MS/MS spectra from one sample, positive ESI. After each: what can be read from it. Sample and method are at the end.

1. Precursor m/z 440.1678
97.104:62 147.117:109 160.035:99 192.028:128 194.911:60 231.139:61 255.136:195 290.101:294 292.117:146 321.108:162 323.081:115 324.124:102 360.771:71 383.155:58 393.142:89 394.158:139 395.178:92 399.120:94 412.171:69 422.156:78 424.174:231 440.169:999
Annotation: Losses from the precursor: H2O to 422.156. Low-mass fragments fit 147.117 C11H15+. It comes off at 5.2 min.

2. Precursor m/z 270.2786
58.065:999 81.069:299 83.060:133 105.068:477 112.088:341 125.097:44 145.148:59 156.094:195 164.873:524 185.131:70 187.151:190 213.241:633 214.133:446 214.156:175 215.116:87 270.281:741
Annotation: Low-mass fragments fit 58.065 C3H8N+. It comes off at 5.2 min.

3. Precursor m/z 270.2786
58.066:999[C3H8N+] 72.938:121 84.082:75[C5H10N+ (C12H26O lost)] 91.054:31 105.071:43 160.990:104 205.144:99 241.089:62
Annotation: Ion formula probably C17H36NO+. This scan alone may not settle the call. It comes off at 5.2 min.

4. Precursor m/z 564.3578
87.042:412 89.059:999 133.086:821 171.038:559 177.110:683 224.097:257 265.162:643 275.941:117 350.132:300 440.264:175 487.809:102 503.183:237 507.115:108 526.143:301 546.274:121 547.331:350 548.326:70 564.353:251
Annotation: Ion formula probably C24H54NO13+. It comes off at 5.2 min.

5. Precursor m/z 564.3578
57.034:705[C3H5O+] 71.049:361[C4H7O+] 81.069:595[C6H9+] 89.059:999[C4H9O2+] 141.021:496 222.120:266 382.134:135 437.209:104 462.249:212
Annotation: Ion formula probably C24H54NO13+. This scan alone may not settle the call. It comes off at 5.2 min.

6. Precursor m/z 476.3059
87.044:67[C4H7O2+] 89.059:999[C4H9O2+ from *CCOCCO] 103.038:324[C4H7O3+] 131.069:196[C6H11O3+] 133.086:324[C6H13O3+ from *CCOCCOCCO] 177.114:164 221.139:464[C10H21O5+ from *CCOCCOCCOCCOCCO] 295.006:84 356.141:372 397.240:263 417.208:74 435.171:52 436.126:150 437.118:32 437.189:90 437.251:132 439.192:64 439.837:49 459.276:220 460.109:80
Annotation: [M+NH4]+ of C20H42O11, probably decaethylene glycol, OCCOCCOCCOCCOCCOCCOCCOCCOCCOCCO. It comes off at 5.2 min.
Possible structures for C20H42O11 [M+NH4]+ (probability): decaethylene glycol, OCCOCCOCCOCCOCCOCCOCCOCCOCCOCCO, p=82%; other, p=18%

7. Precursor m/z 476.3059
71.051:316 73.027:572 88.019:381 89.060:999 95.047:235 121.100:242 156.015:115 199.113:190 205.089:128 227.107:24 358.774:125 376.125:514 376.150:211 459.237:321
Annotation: Ion formula probably C20H46NO11+. This scan alone may not settle the call. It comes off at 5.2 min.

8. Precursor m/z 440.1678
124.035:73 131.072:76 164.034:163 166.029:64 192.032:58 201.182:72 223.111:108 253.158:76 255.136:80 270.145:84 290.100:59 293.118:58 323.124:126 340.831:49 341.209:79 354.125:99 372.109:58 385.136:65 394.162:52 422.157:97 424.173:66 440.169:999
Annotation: Losses from the precursor: H2O to 422.157, CH2O2 to 394.162. Ranked ion formulas (unconfirmed): C20H30N3O4S2+, score 0.44. It comes off at 5.2 min.

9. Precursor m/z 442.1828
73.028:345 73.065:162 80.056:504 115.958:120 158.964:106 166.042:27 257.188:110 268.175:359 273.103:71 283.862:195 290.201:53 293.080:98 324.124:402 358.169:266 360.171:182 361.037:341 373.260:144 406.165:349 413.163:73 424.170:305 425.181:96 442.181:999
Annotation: Low-mass fragments fit 73.065 C4H9O+, 73.028 C3H5O2+. It comes off at 5.2 min.

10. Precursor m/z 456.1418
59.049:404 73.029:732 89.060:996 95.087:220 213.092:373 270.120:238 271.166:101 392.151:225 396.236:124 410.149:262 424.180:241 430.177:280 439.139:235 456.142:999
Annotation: Low-mass fragments fit 89.060 C4H9O2+, 59.049 C3H7O+. Commonly read as 89.060 (polyethylene glycol unit), though other structures fit. It comes off at 5.2 min.

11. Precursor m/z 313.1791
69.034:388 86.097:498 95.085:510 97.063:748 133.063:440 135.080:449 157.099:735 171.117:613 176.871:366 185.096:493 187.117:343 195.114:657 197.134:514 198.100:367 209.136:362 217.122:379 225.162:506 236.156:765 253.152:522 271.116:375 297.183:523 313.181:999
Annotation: Low-mass fragments fit 171.117 C13H15+, 135.080 C9H11O+, 86.097 C5H12N+, 69.034 C4H5O+. Commonly read as 86.097 (leucine or isoleucine immonium), though other structures fit. It comes off at 5.2 min.

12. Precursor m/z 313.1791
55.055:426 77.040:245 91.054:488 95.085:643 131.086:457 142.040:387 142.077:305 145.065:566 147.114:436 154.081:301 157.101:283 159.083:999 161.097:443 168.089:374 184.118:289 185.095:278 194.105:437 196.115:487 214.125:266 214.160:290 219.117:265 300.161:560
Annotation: The ion is C20H25O3+. This scan alone may not settle the call. It comes off at 5.2 min.

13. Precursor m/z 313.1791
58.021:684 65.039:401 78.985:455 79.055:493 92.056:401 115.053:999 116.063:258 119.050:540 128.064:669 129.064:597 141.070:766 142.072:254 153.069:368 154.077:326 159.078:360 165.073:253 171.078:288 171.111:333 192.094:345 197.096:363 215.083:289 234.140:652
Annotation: The ion is C20H25O3+. This scan alone may not settle the call. It comes off at 5.2 min.

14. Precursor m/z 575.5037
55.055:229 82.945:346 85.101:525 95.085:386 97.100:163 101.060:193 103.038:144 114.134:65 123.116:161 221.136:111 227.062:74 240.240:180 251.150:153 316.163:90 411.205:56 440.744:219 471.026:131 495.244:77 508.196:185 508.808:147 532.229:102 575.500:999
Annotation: Ion formula probably C37H67O4+. It comes off at 5.2 min.

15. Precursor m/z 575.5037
55.055:143[C4H7+] 57.070:942[C4H9+] 59.013:488[C2H3O2+] 71.085:999[C5H11+] 85.066:487[C5H9O+] 85.101:344[C6H13+] 89.060:851 93.069:569 95.084:284 98.106:310 109.100:208 124.082:343 133.087:285 140.118:172 150.133:375 224.166:337 403.175:176 442.158:285 445.762:255 499.152:296 501.349:185 543.251:130
Annotation: Ion formula probably C37H67O4+. It comes off at 5.2 min.

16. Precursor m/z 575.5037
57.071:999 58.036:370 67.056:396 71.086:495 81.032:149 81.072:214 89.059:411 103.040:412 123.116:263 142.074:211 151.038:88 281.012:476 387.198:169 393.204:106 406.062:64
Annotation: Ion formula probably C37H67O4+. It comes off at 5.2 min.

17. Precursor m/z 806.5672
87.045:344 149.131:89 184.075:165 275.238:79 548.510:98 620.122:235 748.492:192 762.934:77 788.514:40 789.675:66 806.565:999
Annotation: Ion formula probably C44H82NNaO8P+. This scan alone may not settle the call. It comes off at 5.3 min.

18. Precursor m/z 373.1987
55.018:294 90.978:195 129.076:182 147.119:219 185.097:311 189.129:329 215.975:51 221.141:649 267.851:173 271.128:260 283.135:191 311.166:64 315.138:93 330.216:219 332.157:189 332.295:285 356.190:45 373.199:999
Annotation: Ion formula probably C20H30NaO5+. This scan alone may not settle the call. It comes off at 5.3 min.

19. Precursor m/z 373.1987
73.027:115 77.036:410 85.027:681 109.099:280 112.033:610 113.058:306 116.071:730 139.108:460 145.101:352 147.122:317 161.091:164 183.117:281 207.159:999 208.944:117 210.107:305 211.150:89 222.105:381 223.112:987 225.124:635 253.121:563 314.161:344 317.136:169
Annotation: Ion formula probably C20H30NaO5+. It comes off at 5.3 min.

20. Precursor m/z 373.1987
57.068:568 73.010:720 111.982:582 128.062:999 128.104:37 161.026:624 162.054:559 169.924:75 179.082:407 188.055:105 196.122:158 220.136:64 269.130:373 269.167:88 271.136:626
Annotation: Ion formula probably C20H30NaO5+. Some main peaks are unassigned, so the spectrum may be mixed. It comes off at 5.3 min.

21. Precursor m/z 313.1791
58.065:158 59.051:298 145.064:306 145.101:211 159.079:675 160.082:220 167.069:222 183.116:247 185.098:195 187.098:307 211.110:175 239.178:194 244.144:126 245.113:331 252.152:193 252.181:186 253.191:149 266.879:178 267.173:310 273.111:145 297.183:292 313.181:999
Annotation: The ion is C20H25O3+. This scan alone may not settle the call. It comes off at 5.3 min.

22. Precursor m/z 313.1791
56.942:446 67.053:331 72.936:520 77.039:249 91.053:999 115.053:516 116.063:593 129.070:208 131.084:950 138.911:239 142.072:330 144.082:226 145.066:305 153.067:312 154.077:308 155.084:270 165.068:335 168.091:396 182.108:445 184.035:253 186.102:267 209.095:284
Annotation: The ion is C20H25O3+. This scan alone may not settle the call. Some main peaks are unassigned, so the spectrum may be mixed. It comes off at 5.3 min.

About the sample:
Sample origin: Tolypocladium inflatum
Instrument: 6545 Q-TOF LC/MS
Preparation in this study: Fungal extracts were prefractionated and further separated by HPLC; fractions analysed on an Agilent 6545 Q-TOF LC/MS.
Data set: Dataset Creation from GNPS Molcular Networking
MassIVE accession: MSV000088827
